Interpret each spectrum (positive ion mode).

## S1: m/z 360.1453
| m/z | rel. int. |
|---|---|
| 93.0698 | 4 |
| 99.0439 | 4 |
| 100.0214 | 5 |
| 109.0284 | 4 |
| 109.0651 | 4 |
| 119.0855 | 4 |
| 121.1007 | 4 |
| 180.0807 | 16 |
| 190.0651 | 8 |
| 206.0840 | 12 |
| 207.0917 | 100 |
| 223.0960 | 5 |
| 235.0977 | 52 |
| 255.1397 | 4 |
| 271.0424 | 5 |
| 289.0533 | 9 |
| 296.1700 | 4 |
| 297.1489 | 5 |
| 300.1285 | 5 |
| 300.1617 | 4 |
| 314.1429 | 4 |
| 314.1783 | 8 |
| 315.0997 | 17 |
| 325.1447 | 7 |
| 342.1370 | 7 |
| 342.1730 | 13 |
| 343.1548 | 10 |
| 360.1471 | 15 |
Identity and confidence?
Ion C20H18N5O2+, likely [M+H]+ of C20H17N5O2; structure open. A better scan would help confirm this. (p = 0.86). Elutes at 431 s.
Peak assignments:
99.0439 C5H7O2+
180.0807 C13H10N+
190.0651 C14H8N+
206.0840 C14H10N2+•
207.0917 C14H11N2+
235.0977 C14H11N4+
315.0997 C19H13N3O2+•
360.1471 C20H18N5O2+ (precursor)

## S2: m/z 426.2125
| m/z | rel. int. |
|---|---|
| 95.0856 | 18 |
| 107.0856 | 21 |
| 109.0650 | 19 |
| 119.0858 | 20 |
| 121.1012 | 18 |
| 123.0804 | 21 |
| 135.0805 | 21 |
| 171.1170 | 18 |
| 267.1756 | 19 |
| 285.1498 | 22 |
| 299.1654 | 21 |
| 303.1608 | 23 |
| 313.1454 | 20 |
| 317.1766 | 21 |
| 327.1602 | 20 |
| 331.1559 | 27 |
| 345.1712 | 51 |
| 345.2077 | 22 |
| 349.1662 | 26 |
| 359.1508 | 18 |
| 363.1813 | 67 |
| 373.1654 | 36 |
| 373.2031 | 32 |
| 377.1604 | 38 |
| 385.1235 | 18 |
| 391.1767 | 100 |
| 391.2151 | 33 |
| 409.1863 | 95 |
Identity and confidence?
Ion C21H32NO8+, likely [M+NH4]+ of C21H28O8; structure open. (p = 0.97). Elutes at 432 s.
Peak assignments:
95.0856 C7H11+
107.0856 C8H11+
109.0650 C7H9O+
119.0858 C9H11+
121.1012 C9H13+
123.0804 C8H11O+
135.0805 C9H11O+
171.1170 C13H15+
327.1602 C20H23O4+ (CH9NO4 lost)
363.1813 C20H27O6+ (CH5NO2 lost)
373.1654 C21H25O6+ (2 H2O + NH3 lost)
377.1604 C20H25O7+ (CH7NO lost)
409.1863 C21H29O8+ (NH3 lost)

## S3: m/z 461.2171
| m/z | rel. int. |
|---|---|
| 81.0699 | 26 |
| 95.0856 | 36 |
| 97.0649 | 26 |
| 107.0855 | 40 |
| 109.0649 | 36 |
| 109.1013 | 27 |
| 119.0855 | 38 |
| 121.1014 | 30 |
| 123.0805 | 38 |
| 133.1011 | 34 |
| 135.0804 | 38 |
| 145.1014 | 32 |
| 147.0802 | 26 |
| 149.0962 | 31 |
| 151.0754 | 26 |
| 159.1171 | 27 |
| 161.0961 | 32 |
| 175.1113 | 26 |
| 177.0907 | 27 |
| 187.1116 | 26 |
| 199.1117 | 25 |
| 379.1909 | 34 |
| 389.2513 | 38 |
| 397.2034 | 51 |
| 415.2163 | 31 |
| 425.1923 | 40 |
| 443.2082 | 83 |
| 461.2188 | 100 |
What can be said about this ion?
Ion C25H33O8+, likely [M+H]+ of C25H32O8; structure open. (p = 0.87). Elutes at 426 s.
Peak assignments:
81.0699 C6H9+
95.0856 C7H11+
97.0649 C6H9O+
107.0855 C8H11+
109.0649 C7H9O+
109.1013 C8H13+
119.0855 C9H11+
121.1014 C9H13+
123.0805 C8H11O+
133.1011 C10H13+
135.0804 C9H11O+
145.1014 C11H13+
147.0802 C10H11O+
149.0962 C10H13O+
151.0754 C9H11O2+
159.1171 C12H15+
161.0961 C11H13O+
175.1113 C12H15O+
177.0907 C11H13O2+
187.1116 C13H15O+
199.1117 C14H15O+
379.1909 C24H27O4+ (CH6O4 lost)
461.2188 C25H33O8+ (precursor)

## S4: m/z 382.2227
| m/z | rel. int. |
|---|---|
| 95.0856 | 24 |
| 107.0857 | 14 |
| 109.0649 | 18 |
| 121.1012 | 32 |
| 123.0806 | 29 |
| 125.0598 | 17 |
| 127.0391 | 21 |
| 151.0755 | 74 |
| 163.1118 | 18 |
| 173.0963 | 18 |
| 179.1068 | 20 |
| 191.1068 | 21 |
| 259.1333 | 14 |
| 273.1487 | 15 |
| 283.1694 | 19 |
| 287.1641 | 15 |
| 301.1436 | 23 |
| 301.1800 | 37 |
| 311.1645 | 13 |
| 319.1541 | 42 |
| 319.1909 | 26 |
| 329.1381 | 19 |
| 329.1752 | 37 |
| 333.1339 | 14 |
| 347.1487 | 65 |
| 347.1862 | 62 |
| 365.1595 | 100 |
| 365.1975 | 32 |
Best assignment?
Ion C20H32NO6+, likely [M+NH4]+ of C20H28O6; structure open. (p = 0.96). Elutes at 413 s.
Peak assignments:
95.0856 C7H11+
107.0857 C8H11+
109.0649 C7H9O+
121.1012 C9H13+
123.0806 C8H11O+
125.0598 C7H9O2+
127.0391 C6H7O3+
151.0755 C9H11O2+
163.1118 C11H15O+
173.0963 C12H13O+
179.1068 C11H15O2+
191.1068 C12H15O2+
273.1487 C17H21O3+
283.1694 C19H23O2+ (CH9NO4 lost)
287.1641 C18H23O3+ (C2H9NO3 lost)
301.1436 C18H21O4+ (C2H11NO2 lost)
301.1800 C19H25O3+ (CH7NO3 lost)
311.1645 C20H23O3+ (H9NO3 lost)
319.1541 C18H23O5+ (C2H9NO lost)
319.1909 C19H27O4+ (CH5NO2 lost)
329.1752 C20H25O4+ (2 H2O + NH3 lost)
347.1862 C20H27O5+ (H2O + NH3 lost)

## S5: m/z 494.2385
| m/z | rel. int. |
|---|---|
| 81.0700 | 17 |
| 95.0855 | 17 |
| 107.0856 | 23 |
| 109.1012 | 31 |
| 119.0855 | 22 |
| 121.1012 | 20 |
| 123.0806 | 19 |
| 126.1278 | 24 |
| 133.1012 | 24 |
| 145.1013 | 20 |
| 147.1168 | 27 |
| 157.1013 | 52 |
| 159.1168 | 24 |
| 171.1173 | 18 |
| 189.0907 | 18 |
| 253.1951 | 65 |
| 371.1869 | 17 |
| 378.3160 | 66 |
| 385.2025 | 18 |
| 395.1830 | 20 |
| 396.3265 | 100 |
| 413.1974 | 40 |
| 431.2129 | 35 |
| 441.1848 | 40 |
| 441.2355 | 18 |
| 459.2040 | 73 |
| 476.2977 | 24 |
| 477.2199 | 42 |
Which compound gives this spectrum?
Composition C25H36NO9+; not identified further. A better scan would help confirm this. (p = 0.97). Elutes at 408 s.
Peak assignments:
81.0700 C6H9+
95.0855 C7H11+
107.0856 C8H11+
109.1012 C8H13+
119.0855 C9H11+
121.1012 C9H13+
123.0806 C8H11O+
133.1012 C10H13+
145.1013 C11H13+
147.1168 C11H15+
157.1013 C12H13+
159.1168 C12H15+
171.1173 C13H15+
189.0907 C12H13O2+
253.1951 C19H25+
441.2355 C22H35NO8+•

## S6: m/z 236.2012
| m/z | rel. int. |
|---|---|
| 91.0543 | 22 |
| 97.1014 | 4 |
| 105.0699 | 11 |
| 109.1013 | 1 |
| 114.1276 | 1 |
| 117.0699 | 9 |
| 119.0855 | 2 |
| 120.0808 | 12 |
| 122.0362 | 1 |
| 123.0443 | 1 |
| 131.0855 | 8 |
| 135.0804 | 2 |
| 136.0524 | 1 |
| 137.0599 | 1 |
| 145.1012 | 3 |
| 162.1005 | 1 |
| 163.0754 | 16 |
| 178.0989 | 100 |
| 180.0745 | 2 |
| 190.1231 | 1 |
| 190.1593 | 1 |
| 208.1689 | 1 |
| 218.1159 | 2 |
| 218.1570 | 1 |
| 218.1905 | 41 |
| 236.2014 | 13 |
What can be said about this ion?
Ion C15H26NO+, likely [M+H]+ of C15H25NO; structure open. Much of the strong signal is not assigned to this ion. Elutes at 413 s.

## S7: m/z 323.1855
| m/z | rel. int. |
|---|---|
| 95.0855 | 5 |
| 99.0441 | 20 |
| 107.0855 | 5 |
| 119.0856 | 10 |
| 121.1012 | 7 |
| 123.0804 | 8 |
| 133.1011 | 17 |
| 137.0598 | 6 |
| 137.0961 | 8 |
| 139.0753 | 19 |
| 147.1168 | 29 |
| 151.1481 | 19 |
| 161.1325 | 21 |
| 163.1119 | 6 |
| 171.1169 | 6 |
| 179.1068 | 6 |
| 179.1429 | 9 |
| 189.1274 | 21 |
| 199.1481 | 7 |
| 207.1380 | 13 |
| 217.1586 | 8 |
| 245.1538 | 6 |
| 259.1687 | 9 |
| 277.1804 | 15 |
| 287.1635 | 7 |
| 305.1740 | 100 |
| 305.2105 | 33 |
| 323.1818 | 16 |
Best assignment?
Ion C18H27O5+, likely [M+H]+ of C18H26O5; structure open. (p = 0.76). Elutes at 434 s.
Peak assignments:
95.0855 C7H11+
99.0441 C5H7O2+
107.0855 C8H11+
119.0856 C9H11+
121.1012 C9H13+
123.0804 C8H11O+
133.1011 C10H13+
137.0598 C8H9O2+
137.0961 C9H13O+
139.0753 C8H11O2+
147.1168 C11H15+
151.1481 C11H19+
161.1325 C12H17+
163.1119 C11H15O+
171.1169 C13H15+
179.1068 C11H15O2+
179.1429 C12H19O+
189.1274 C13H17O+
199.1481 C15H19+
207.1380 C13H19O2+
217.1586 C15H21O+
245.1538 C16H21O2+ (C2H6O3 lost)
259.1687 C17H23O2+ (CH2O2 + H2O lost)
277.1804 C17H25O3+ (CH2O2 lost)
287.1635 C18H23O3+ (2 H2O lost)
305.1740 C18H25O4+ (H2O lost)
323.1818 C18H27O5+ (precursor)

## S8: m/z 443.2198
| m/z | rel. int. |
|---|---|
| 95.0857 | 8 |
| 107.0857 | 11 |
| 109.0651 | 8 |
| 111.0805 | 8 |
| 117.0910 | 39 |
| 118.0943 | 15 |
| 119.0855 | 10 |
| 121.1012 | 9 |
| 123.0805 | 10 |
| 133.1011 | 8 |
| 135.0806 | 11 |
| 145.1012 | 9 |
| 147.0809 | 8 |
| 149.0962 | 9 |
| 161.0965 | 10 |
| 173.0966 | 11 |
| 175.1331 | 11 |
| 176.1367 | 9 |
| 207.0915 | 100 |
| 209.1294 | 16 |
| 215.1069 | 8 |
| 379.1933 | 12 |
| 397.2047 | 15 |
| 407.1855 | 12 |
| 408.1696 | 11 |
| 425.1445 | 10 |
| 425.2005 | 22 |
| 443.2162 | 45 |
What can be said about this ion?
Tentative composition C25H27N6O2+. Another ion of the same compound would help confirm this. (p = 0.59). Elutes at 416 s.
Peak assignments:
95.0857 C7H11+
107.0857 C8H11+
109.0651 C7H9O+
111.0805 C7H11O+
117.0910 C6H13O2+
119.0855 C9H11+
121.1012 C9H13+
123.0805 C8H11O+
133.1011 C10H13+
135.0806 C9H11O+
145.1012 C11H13+
147.0809 C10H11O+
149.0962 C10H13O+
161.0965 C11H13O+
173.0966 C12H13O+
207.0915 C14H11N2+
209.1294 C11H17N2O2+
215.1069 C14H15O2+
443.2162 C25H27N6O2+ (precursor)

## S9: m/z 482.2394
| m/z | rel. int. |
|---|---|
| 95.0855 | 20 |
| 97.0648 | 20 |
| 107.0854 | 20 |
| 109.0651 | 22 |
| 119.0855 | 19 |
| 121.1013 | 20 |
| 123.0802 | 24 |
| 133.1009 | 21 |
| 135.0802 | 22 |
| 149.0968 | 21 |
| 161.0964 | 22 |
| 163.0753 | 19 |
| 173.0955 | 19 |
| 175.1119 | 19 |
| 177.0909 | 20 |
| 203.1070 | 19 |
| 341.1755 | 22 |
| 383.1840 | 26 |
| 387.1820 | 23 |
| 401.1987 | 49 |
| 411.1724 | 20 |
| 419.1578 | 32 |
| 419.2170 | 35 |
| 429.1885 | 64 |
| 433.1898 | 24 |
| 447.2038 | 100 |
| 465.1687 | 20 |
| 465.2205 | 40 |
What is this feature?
Ion C24H36NO9+, likely [M+NH4]+ of C24H32O9; structure open. (p = 0.95). Elutes at 417 s.
Peak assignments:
95.0855 C7H11+
97.0648 C6H9O+
107.0854 C8H11+
109.0651 C7H9O+
119.0855 C9H11+
121.1013 C9H13+
123.0802 C8H11O+
133.1009 C10H13+
135.0802 C9H11O+
149.0968 C10H13O+
161.0964 C11H13O+
163.0753 C10H11O2+
173.0955 C12H13O+
175.1119 C12H15O+
177.0909 C11H13O2+
203.1070 C13H15O2+
341.1755 C21H25O4+
383.1840 C23H27O5+ (CH9NO4 lost)

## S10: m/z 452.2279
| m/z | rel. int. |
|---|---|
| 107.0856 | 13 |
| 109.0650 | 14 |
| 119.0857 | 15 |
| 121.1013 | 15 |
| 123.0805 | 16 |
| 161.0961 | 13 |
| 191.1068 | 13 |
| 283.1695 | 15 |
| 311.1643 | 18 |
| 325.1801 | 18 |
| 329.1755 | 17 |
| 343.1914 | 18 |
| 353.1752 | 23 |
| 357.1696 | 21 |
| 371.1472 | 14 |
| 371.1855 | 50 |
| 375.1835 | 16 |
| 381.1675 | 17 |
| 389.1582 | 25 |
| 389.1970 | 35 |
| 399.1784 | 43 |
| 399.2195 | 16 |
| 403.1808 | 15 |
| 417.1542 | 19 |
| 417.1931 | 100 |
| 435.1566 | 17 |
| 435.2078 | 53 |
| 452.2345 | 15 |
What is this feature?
Ion C23H34NO8+, likely [M+NH4]+ of C23H30O8; structure open. (p = 0.97). Elutes at 418 s.
Peak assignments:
107.0856 C8H11+
109.0650 C7H9O+
119.0857 C9H11+
121.1013 C9H13+
123.0805 C8H11O+
161.0961 C11H13O+
191.1068 C12H15O2+
283.1695 C19H23O2+
311.1643 C20H23O3+
325.1801 C21H25O3+
329.1755 C20H25O4+
343.1914 C21H27O4+
353.1752 C22H25O4+ (CH9NO4 lost)
357.1696 C21H25O5+ (C2H9NO3 lost)
371.1855 C22H27O5+ (CH7NO3 lost)
389.1582 C21H25O7+ (C2H9NO lost)
389.1970 C22H29O6+ (CH5NO2 lost)

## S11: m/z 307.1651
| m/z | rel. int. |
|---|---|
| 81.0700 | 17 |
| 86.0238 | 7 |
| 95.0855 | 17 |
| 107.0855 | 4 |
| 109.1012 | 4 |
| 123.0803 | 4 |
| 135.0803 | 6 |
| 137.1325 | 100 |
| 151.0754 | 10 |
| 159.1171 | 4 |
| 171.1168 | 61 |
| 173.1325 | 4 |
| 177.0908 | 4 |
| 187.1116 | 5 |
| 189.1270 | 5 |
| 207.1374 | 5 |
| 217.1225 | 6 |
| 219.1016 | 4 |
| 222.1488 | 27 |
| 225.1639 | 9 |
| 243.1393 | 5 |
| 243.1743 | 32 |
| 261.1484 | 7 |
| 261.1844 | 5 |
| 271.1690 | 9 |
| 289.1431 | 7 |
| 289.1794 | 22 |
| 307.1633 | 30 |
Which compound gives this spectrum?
Tentative composition C16H23N2O4+. Another ion of the same compound would help confirm this. (p = 0.76). Elutes at 428 s.
Peak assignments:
81.0700 C6H9+
86.0238 C3H4NO2+
95.0855 C7H11+
107.0855 C8H11+
109.1012 C8H13+
123.0803 C8H11O+
135.0803 C9H11O+
137.1325 C10H17+
151.0754 C9H11O2+
159.1171 C12H15+
171.1168 C13H15+
177.0908 C11H13O2+
187.1116 C13H15O+
189.1270 C13H17O+
207.1374 C13H19O2+
217.1225 C14H17O2+ (C2H6N2O2 lost)
222.1488 C13H20NO2+ (C3H3NO2 lost)
307.1633 C16H23N2O4+ (precursor)

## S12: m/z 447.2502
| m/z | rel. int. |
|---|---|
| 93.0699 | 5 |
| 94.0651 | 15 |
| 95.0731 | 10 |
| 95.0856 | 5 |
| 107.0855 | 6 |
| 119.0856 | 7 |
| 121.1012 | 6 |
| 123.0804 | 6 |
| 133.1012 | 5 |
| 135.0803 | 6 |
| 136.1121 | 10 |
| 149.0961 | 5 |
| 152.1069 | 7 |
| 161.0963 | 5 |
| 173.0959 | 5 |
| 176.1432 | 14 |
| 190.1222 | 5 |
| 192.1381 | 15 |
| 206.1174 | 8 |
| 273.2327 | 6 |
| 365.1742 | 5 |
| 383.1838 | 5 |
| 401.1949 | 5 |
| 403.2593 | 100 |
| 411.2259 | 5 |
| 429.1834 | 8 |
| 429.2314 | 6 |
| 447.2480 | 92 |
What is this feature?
Mass differences fit CO2 to 403.2593. Fragments with one fitting formula: 152.1069 C9H14NO+, 136.1121 C9H14N+, 135.0803 C9H11O+, 133.1012 C10H13+, 123.0804 C8H11O+, 121.1012 C9H13+, 119.0856 C9H11+, 107.0855 C8H11+, 94.0651 C6H8N+. Formula candidates: C24H35N2O6+ (84% of fragment height). Elutes at 434 s.

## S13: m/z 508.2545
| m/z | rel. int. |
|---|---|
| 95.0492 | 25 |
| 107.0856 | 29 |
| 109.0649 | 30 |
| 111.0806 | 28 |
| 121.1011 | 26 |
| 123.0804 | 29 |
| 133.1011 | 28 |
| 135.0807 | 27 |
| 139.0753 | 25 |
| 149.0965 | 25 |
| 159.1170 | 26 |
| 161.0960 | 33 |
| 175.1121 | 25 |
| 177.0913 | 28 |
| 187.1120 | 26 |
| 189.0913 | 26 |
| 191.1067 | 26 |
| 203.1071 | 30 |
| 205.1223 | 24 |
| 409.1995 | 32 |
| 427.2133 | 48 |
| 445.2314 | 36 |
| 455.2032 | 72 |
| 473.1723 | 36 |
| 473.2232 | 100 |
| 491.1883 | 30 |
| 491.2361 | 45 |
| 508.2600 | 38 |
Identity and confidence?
Composition C26H38NO9+; not identified further. (p = 1.00). Elutes at 436 s.
Peak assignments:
95.0492 C6H7O+
107.0856 C8H11+
109.0649 C7H9O+
111.0806 C7H11O+
121.1011 C9H13+
123.0804 C8H11O+
133.1011 C10H13+
135.0807 C9H11O+
139.0753 C8H11O2+
149.0965 C10H13O+
159.1170 C12H15+
161.0960 C11H13O+
175.1121 C12H15O+
177.0913 C11H13O2+
187.1120 C13H15O+
189.0913 C12H13O2+
191.1067 C12H15O2+
203.1071 C13H15O2+
205.1223 C13H17O2+
409.1995 C25H29O5+ (CH9NO4 lost)
445.2314 C21H35NO9+•
508.2600 C26H38NO9+ (precursor)

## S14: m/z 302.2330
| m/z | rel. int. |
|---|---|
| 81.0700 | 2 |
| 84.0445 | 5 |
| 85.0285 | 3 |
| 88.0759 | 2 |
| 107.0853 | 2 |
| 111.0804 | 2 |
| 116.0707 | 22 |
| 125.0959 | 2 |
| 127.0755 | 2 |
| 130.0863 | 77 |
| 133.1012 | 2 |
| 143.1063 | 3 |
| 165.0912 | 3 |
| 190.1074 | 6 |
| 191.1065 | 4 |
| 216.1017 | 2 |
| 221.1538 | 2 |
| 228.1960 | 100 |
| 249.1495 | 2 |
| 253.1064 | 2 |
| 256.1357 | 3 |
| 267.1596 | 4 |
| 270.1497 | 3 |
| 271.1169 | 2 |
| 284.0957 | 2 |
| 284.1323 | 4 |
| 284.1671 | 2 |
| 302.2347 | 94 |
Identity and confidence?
Formula candidates: C16H32NO4+ (77% of fragment height). If C16H32NO4+: assigned ions: 228.1960 C13H26NO2+, 190.1074 C8H16NO4+, 130.0863 C6H12NO2+, 116.0707 C5H10NO2+, 84.0445 C4H6NO+. Elutes at 417 s.

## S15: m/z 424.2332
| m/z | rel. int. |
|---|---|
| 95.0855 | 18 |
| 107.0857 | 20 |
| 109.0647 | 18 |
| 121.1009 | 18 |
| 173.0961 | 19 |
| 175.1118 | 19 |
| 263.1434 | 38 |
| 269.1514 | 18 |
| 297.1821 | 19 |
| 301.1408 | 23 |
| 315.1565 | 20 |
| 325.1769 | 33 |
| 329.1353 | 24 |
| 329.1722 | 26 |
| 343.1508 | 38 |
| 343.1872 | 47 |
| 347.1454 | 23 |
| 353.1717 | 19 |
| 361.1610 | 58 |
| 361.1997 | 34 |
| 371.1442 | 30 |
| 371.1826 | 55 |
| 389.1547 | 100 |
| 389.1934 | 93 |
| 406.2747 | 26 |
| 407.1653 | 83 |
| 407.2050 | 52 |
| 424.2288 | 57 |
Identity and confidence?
Composition C22H34NO7+; not identified further. A better scan would help confirm this. Elutes at 433 s.

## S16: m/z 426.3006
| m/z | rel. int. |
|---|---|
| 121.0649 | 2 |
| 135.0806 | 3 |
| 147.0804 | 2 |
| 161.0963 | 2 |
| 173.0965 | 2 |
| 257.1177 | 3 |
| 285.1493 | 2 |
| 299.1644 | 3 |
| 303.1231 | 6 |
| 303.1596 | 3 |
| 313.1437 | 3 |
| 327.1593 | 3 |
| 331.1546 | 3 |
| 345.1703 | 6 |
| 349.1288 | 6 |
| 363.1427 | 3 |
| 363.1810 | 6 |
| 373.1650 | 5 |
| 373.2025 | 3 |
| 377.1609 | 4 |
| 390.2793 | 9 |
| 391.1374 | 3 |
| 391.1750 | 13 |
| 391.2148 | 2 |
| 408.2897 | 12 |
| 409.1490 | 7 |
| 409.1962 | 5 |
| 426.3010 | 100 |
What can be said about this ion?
Ion C27H40NO3+, likely [M+H]+ of C27H39NO3; structure open. Elutes at 410 s.

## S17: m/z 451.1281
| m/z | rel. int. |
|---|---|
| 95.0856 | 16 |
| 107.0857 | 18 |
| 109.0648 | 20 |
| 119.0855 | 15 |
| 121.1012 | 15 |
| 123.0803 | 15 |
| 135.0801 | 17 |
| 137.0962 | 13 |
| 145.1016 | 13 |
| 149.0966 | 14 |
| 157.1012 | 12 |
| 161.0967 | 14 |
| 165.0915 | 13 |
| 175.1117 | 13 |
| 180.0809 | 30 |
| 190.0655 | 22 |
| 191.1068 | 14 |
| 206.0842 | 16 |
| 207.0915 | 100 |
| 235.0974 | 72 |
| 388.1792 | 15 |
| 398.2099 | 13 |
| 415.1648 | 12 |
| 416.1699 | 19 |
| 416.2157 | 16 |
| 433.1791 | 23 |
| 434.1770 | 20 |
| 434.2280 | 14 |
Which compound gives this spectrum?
Fragments with one fitting formula: 165.0915 C10H13O2+, 157.1012 C12H13+, 149.0966 C10H13O+, 145.1016 C11H13+, 137.0962 C9H13O+, 135.0801 C9H11O+, 123.0803 C8H11O+, 121.1012 C9H13+, 119.0855 C9H11+, 109.0648 C7H9O+, 107.0857 C8H11+, 95.0856 C7H11+. Formula candidates: C19H23N4O7S+ (73% of fragment height). Elutes at 423 s.

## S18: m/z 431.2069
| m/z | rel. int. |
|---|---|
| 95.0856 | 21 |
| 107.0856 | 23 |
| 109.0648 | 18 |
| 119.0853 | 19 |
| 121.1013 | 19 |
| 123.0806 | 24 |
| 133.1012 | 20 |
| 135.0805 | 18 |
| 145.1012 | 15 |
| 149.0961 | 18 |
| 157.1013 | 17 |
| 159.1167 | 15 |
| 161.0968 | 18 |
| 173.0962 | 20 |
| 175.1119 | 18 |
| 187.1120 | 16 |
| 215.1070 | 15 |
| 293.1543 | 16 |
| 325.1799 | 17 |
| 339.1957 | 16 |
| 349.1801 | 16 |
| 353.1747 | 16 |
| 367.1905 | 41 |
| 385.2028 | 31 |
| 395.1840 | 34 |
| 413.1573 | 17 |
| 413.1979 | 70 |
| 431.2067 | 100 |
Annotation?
Ion C24H31O7+, likely [M+H]+ of C24H30O7; structure open. (p = 0.87). Elutes at 433 s.
Ranked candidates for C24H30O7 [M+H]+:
Terretonin C, C=C1CC2(O)C3(C)CCC(=O)C(C)(C)C3=C(O)C(=O)C2(C)C2C(=O)OC(C)C(=O)C12C, p=31%
CC1OC2OC(=O)C3(C)CC4C(C)C5=CC(=O)OC(C)(C)C5=CC(O)C4(C)C(C1=O)C23 (in silico), p=4%
C=C1CC2C3(C)C(=C(O)C(=O)C2(C)C2C(=O)OC(C)C(=O)C12C)C(C)(C)C(=O)CC3O (in silico), p=4%
none of these, p=61%
Peak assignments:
95.0856 C7H11+
107.0856 C8H11+
109.0648 C7H9O+
119.0853 C9H11+
121.1013 C9H13+
123.0806 C8H11O+
133.1012 C10H13+
135.0805 C9H11O+
145.1012 C11H13+
149.0961 C10H13O+
157.1013 C12H13+
159.1167 C12H15+
161.0968 C11H13O+
173.0962 C12H13O+
175.1119 C12H15O+
187.1120 C13H15O+
215.1070 C14H15O2+
293.1543 C20H21O2+
325.1799 C21H25O3+
339.1957 C22H27O3+ (C2H4O4 lost)
349.1801 C23H25O3+ (CH6O4 lost)
353.1747 C22H25O4+ (C2H6O3 lost)
367.1905 C23H27O4+ (CH2O2 + H2O lost)
395.1840 C24H27O5+ (2 H2O lost)
431.2067 C24H31O7+ (precursor)

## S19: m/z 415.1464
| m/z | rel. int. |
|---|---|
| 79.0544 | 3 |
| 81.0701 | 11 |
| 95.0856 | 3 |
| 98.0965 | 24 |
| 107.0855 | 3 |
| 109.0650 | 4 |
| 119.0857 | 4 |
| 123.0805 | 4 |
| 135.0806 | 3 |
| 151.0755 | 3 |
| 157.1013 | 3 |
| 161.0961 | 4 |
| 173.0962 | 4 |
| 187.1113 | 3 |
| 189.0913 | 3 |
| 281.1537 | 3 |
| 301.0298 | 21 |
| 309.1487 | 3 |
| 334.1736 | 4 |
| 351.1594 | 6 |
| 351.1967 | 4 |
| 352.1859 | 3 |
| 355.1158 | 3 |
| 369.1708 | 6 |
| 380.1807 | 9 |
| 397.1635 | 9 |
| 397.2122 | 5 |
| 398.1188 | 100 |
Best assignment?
Mass differences fit NH3 to 398.1188. Formula candidates: C16H23N4O9+ (67% of fragment height); C22H21F2N2O4+ (70% of fragment height). If C16H23N4O9+: main product ions: 398.1188 C16H20N3O9+, 301.0298 C10H9N2O9+, 109.0650 C7H9O+, 98.0965 C6H12N+, 81.0701 C6H9+. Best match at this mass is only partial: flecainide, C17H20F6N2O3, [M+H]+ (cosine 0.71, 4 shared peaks). Elutes at 402 s.

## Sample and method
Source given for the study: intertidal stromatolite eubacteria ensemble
MS platform: Q Exactive
Study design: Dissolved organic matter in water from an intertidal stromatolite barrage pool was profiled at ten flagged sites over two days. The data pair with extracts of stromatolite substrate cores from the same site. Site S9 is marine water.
Material: pool water (dissolved organic matter)
Site: S1
Method: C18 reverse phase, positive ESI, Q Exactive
Setting: stromatolite barrage pool
Study: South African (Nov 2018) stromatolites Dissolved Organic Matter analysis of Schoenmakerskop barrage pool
